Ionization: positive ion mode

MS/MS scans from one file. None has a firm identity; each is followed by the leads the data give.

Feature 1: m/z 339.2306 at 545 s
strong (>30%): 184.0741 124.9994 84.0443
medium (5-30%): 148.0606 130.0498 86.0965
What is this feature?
By mass alone: 130.0498 C5H8NO3+, 86.0965 C5H12N+, 84.0443 C4H6NO+. Possible markers: 84.0443 (glutamate or glutamine fragment).

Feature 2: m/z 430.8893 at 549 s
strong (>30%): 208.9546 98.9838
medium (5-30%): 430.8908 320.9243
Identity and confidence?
Reads as inorganic or metal-containing ion.

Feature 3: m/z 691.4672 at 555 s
strong (>30%): 691.4695 [C35H68N2O9P+ precursor] 184.0739 [C5H15NO4P+]
weak (<5%): 124.9993 86.0964 [C5H12N+]
Which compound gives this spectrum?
Tentative composition C35H68N2O9P+. Likely class: Glycerophospholipids.
Possible structures for C35H68N2O9P [M]+ (probability): C=C(C)C(=O)NCCCCCCCCCCC(=O)OC(COC(=O)CCCCCCCCCCC)COP(=O)(O)OCC[N+](C)(C)C (13%); other (87%)

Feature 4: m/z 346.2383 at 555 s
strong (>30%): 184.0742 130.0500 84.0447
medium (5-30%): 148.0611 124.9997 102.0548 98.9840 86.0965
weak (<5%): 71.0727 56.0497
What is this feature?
By mass alone: 130.0500 C5H8NO3+, 102.0548 C4H8NO2+, 86.0965 C5H12N+, 84.0447 C4H6NO+. Possible markers: 84.0447 (glutamate or glutamine fragment).

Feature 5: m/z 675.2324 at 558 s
strong (>30%): 675.2331 [C34H35N4O11+ precursor]
medium (5-30%): 657.2224 [C34H33N4O10+ (H2O lost)] 647.2381 [C33H35N4O10+ (CO lost)] 631.2432 [C33H35N4O9+ (CO2 lost)] 629.2277 [C33H33N4O9+ (CH2O2 lost)] 601.2318 [C32H33N4O8+ (C2H2O3 lost)] 588.2241 [C33H34NO9+ (CHN3O2 lost)] 572.2254 571.2213 560.2286 [C32H34NO8+] 544.2328 [C32H34NO7+] 543.2259 516.2388 [C31H34NO6+] 429.1942 400.1545 [C25H22NO4+]
weak (<5%): 511.1987 501.1776 483.1699 [C32H23N2O3+] 473.1840 455.1740 428.1855 [C27H26NO4+] 414.1698 [C26H24NO4+]
Which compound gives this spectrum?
Tentative composition C34H35N4O11+.

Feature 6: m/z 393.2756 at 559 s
strong (>30%): 393.2800 [C22H37N2O4+ precursor] 133.0613 [C4H9N2O3+]
medium (5-30%): 376.2483 [C22H34NO4+ (NH3 lost)] 88.0392 [C3H6NO2+] 87.0552 [C3H7N2O+]
Best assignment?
Probably FA 18:3 amide of asparagine, C22H36N2O4, as [M+H]+.

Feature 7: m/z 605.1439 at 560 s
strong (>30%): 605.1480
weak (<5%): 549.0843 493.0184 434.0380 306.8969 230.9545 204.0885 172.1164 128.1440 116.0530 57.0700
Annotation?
By mass alone: 128.1440 C8H18N+, 57.0700 C4H9+.

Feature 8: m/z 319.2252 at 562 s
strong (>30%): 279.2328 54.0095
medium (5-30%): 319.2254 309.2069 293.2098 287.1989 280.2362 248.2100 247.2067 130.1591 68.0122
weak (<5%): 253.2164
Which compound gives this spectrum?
Mass differences fit CH4O to 287.1989. By mass alone: 130.1591 C8H20N+. Tentative formulas, best first: C18H32NaO3+ 0.14.

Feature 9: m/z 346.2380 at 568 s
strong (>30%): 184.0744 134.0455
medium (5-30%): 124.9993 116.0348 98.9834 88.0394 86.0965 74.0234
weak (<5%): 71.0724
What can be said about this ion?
By mass alone: 116.0348 C4H6NO3+, 88.0394 C3H6NO2+, 86.0965 C5H12N+, 74.0234 C2H4NO2+.

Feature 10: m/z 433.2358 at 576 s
strong (>30%): 335.2584 [C21H35O3+ (H3PO4 lost)] 261.2216 [C18H29O+] 98.9845 [H4O4P+]
medium (5-30%): 415.2256 [C21H36O6P+ (H2O lost)] 155.0106 [C3H8O5P+]
What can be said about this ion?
Tentatively the lipid LPA 18:3 (C21H37O7P, [M+H]+).

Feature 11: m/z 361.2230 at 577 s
strong (>30%): 185.0819 [C9H13O4+] 129.0181 [C5H5O4+]
medium (5-30%): 111.0074 [C5H3O3+]
What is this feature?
[M+H]+ of C18H32O7, probably Tributyl citrate, CCCCOC(=O)CC(O)(CC(=O)OCCCC)C(=O)OCCCC. Likely class: Carboxylic acids and derivatives.
Possible structures for C18H32O7 [M+H]+ (probability): Tributyl citrate, CCCCOC(=O)CC(O)(CC(=O)OCCCC)C(=O)OCCCC (77%); tris(2-methylpropyl) 2-hydroxypropane-1,2,3-tricarboxylate, CC(C)COC(=O)CC(O)(CC(=O)OCC(C)C)C(=O)OCC(C)C (6%); dibutyl 2-(1-butylperoxyethenyl)-2-hydroxybutanedioate, C=C(OOCCCC)C(O)(CC(=O)OCCCC)C(=O)OCCCC (5%); other (12%)

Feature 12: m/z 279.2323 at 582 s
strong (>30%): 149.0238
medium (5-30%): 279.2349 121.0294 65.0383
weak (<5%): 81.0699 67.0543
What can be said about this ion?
Ion formula C18H31O2+; adduct and structure open. Much of the strong signal is not assigned to this ion.

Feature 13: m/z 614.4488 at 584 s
strong (>30%): 614.4493 [C30H64NO11+ precursor] 227.2011 [C14H27O2+]
medium (5-30%): 597.4220 [C30H61O11+ (NH3 lost)]
Best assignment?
Likely CCCCCCCCCCCC(=O)OCCOCCOCCOCCOCCOCCOCCOCCOCCO or a close isomer (C30H60O11, [M+NH4]+). Likely class: Fatty Acyls.
Possible structures for C30H60O11 [M+NH4]+ (probability): CCCCCCCCCCCC(=O)OCCOCCOCCOCCOCCOCCOCCOCCOCCO (72%); other (28%)

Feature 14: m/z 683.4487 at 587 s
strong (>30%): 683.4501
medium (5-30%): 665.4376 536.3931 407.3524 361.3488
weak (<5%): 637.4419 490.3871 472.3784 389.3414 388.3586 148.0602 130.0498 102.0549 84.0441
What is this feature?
Mass differences fit H2O to 665.4376, CH2O2 to 637.4419. Tentative formulas, best first: C36H63N2O10+ 0.73. The first would be C36H62N2O10 as [M+H]+. Under C36H63N2O10+: fragment formulas: 665.4376 C36H61N2O9+, 637.4419 C35H61N2O8+, 472.3784 C30H50NO3+, 407.3524 C26H47O3+, 389.3414 C26H45O2+, 388.3586 C26H46NO+, 361.3488 C25H45O+, 148.0602 C5H10NO4+, 130.0498 C5H8NO3+, 102.0549 C4H8NO2+, 84.0441 C4H6NO+.

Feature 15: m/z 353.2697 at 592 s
strong (>30%): 353.2698 [C21H37O4+ precursor] 261.2236 81.0701 [C6H9+] 67.0547 [C5H7+]
medium (5-30%): 335.2609 243.2121 [C18H27+] 135.1183 121.1015 [C9H13+] 95.0860 [C7H11+] 93.0698 [C7H9+] 79.0547 [C6H7+]
What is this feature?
Ion formula C21H37O4+; adduct and structure open.

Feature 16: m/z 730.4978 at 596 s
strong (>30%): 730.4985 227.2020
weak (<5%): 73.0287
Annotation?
Tentative formulas, best first: C35H72NO14+ 0.51. Under C35H72NO14+: fragments: 227.2020 C14H27O2+, 73.0287 C3H5O2+.

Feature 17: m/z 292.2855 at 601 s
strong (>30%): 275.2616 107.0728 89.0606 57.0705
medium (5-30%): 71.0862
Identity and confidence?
Ion formula C16H38NO3+; adduct and structure open.

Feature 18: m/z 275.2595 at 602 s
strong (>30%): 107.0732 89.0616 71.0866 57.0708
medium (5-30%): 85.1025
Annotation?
Tentative composition C16H35O3+. This ion alone may not settle the call.

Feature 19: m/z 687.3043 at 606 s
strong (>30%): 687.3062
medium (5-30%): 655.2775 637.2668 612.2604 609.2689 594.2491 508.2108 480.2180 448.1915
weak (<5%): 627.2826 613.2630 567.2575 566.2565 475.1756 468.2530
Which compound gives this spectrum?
Mass differences fit CH4O to 655.2775, C2H4O2 to 627.2826.

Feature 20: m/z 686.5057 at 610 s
strong (>30%): 686.5085 [C34H72NO12+ precursor] 255.2326 [C16H31O2+]
medium (5-30%): 669.4776 [C34H69O12+ (NH3 lost)] 227.2007 [C14H27O2+]
Which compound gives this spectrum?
Tentatively CCCCCCCCCCCCCC(=O)OCCOCCOCCOCCOCCOCCOCCOCCOCCOCCO or a related isomer (C34H68O12, [M+NH4]+).
Possible structures for C34H68O12 [M+NH4]+ (probability): CCCCCCCCCCCCCC(=O)OCCOCCOCCOCCOCCOCCOCCOCCOCCOCCO (51%); other (49%)

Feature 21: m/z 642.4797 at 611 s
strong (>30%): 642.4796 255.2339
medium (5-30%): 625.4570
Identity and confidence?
Tentative composition C32H68NO11+. This spectrum alone may not be enough to confirm it.

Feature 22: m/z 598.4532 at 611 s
strong (>30%): 598.4531 [C30H64NO10+ precursor] 255.2328 [C16H31O2+]
medium (5-30%): 581.4265 [C30H61O10+ (NH3 lost)]
weak (<5%): 227.2015 [C14H27O2+]
What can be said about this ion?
Likely CCCCCCCCCCCCCC(=O)OCCOCCOCCOCCOCCOCCOCCOCCO or a close isomer (C30H60O10, [M+NH4]+). Likely class: Fatty Acyls.
Possible structures for C30H60O10 [M+NH4]+ (probability): CCCCCCCCCCCCCC(=O)OCCOCCOCCOCCOCCOCCOCCOCCO (72%); other (28%)
